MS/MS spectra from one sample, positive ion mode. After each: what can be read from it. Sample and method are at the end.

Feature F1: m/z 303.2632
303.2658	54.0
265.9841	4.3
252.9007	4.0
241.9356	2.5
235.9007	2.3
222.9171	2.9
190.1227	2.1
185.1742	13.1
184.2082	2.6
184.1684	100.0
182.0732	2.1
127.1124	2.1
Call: Candidate ion formulas, none certain: C16H35N2O3+ (score 0.21, explains 40%). Retention 3.2 min.

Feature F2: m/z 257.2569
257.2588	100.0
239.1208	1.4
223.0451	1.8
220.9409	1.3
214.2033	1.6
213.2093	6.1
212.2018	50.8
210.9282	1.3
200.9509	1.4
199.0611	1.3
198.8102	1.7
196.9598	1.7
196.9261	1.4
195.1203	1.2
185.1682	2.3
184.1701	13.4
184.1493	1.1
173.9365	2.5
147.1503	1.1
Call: Candidate ion formulas, none certain: C15H33N2O+ (score 0.11, explains 49%). Retention 4.0 min.

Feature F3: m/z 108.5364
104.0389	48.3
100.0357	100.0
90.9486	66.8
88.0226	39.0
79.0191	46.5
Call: Reads as inorganic or metal-containing ion. This scan alone may not settle the call. Estimated probability 0.63. Retention 2.1 min.

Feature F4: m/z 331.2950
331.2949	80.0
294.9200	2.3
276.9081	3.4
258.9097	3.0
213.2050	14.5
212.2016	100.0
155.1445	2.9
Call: Candidate ion formulas, none certain: C18H39N2O3+ (score 0.27, explains 38%). Retention 3.9 min.

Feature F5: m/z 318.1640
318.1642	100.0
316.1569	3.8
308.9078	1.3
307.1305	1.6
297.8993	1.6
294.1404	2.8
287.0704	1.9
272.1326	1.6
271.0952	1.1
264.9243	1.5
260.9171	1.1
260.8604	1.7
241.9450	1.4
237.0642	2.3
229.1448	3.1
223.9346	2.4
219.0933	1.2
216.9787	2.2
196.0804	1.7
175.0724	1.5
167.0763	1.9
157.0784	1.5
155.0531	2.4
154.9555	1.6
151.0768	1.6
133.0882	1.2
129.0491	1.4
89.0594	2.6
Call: Best ion formula, uncertain: C16H25NNaO4+. Another ion of the same compound would help confirm this. Retention 3.0 min.

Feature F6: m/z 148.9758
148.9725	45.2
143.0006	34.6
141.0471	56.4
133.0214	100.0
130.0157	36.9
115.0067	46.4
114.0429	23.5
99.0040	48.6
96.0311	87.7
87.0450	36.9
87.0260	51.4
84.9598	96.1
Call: Losses from the precursor: CH2O2 + H2O to 84.9598. Retention 1.1 min.

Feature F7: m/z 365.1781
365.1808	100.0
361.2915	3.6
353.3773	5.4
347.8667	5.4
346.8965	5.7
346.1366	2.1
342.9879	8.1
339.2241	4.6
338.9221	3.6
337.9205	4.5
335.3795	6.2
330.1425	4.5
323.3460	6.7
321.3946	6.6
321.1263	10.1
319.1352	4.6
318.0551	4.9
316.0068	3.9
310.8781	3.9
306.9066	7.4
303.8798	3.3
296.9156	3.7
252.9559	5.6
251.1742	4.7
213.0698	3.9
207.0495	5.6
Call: Losses from the precursor: H2O + NH3 to 330.1425, C2H6O to 319.1352. Retention 1.9 min.

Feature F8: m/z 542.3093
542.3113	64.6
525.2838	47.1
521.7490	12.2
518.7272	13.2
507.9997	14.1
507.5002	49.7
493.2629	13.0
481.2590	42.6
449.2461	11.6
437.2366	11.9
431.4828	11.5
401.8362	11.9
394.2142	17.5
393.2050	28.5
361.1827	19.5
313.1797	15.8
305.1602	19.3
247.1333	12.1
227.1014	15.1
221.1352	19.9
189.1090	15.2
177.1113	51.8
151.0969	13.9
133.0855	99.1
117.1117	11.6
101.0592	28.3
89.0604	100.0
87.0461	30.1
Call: Losses from the precursor: NH3 to 525.2838. Low-mass fragments fit 89.0604 C4H9O2+, 87.0461 C4H7O2+. Candidate ion formulas, none certain: C26H44N3O9+ (score 0.19, explains 87%). Retention 3.4 min.

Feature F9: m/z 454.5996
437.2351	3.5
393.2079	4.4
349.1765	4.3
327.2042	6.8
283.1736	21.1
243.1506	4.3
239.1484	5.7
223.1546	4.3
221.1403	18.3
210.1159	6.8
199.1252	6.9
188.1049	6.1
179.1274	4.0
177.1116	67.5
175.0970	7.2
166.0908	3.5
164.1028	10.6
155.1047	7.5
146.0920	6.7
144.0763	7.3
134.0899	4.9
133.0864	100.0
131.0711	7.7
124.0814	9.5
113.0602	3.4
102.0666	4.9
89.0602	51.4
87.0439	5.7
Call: Low-mass fragments fit 89.0602 C4H9O2+, 87.0439 C4H7O2+. Retention 3.7 min.

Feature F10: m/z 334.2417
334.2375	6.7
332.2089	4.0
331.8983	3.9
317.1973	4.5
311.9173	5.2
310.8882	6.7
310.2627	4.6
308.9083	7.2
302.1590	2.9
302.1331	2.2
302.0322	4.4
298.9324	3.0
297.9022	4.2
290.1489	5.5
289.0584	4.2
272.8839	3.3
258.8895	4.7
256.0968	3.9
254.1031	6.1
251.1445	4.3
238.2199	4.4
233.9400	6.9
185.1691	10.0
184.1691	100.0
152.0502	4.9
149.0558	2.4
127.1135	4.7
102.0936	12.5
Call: Candidate ion formulas, none certain: C20H32NO3+ (score 0.09, explains 30%). Retention 4.1 min.

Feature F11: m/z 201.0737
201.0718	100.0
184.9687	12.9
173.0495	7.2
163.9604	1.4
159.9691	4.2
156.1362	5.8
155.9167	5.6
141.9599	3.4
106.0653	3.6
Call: Reads as inorganic or metal-containing ion. This scan alone may not settle the call. Estimated probability 0.74. Retention 3.2 min.

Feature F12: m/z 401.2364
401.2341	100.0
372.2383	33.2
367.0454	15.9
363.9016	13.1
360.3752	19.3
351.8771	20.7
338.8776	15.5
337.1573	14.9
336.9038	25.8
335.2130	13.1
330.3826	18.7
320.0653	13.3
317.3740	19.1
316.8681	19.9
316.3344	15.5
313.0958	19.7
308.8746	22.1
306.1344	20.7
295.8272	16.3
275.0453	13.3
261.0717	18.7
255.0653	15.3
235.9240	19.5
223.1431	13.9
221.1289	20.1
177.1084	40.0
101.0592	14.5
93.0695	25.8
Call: Best ion formula, uncertain: C17H37O10+. This scan alone may not settle the call. Some main peaks are unassigned, so the spectrum may be mixed. Retention 2.4 min.

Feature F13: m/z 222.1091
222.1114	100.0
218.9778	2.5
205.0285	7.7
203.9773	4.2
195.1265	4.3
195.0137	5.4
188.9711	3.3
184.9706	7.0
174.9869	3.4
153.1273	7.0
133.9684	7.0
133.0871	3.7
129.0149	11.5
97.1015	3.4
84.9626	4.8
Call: Ion formula C10H17NNaO3+; adduct and structure open. Another ion of the same compound would help confirm this. Retention 2.1 min.

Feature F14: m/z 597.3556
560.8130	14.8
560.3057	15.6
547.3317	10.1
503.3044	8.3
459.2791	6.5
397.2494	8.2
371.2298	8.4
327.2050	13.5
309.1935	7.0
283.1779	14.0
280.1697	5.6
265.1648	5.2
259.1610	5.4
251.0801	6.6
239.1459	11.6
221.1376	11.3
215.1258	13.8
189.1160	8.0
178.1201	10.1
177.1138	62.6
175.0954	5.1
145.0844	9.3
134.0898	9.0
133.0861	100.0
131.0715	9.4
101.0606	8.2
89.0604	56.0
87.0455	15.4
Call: Best ion formula, uncertain: C28H53O13+. The call may need more than this one scan. Estimated probability 0.55. Retention 3.5 min.
Peaks: 547.3317 = C24H51O13+ | 503.3044 = C22H47O12+ | 459.2791 = C20H43O11+ | 371.2298 = C16H35O9+ | 327.2050 = C14H31O8+ | 309.1935 = C14H29O7+ | 283.1779 = C12H27O7+ | 265.1648 = C12H25O6+ | 239.1459 = C17H19O+ | 221.1376 = C10H21O5+ | 215.1258 = C11H19O4+ | 177.1138 = C8H17O4+ | 175.0954 = C8H15O4+ | 145.0844 = C7H13O3+ | 133.0861 = C6H13O3+ | 131.0715 = C6H11O3+ | 101.0606 = C5H9O2+ | 89.0604 = C4H9O2+ | 87.0455 = C4H7O2+

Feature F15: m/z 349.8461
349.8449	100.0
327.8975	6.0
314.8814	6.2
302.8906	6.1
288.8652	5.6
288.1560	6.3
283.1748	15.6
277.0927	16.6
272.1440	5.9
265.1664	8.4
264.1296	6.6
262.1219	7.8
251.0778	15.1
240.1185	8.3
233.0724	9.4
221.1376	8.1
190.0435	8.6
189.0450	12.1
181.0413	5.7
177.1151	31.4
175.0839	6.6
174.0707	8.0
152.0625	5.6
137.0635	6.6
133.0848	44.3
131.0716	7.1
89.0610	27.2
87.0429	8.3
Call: Low-mass fragments fit 89.0610 C4H9O2+, 87.0429 C4H7O2+. Retention 3.5 min.

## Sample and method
Source: Homo sapiens
Mass spectrometer: maXis
Extract: ethanol-water 1:1
Method: C18 reverse phase, ESI positive, maXis
Material: facial skin swab
Clinical group: healthy
Title: Shiseido skin samples
Tags: skin, beauty products
MassIVE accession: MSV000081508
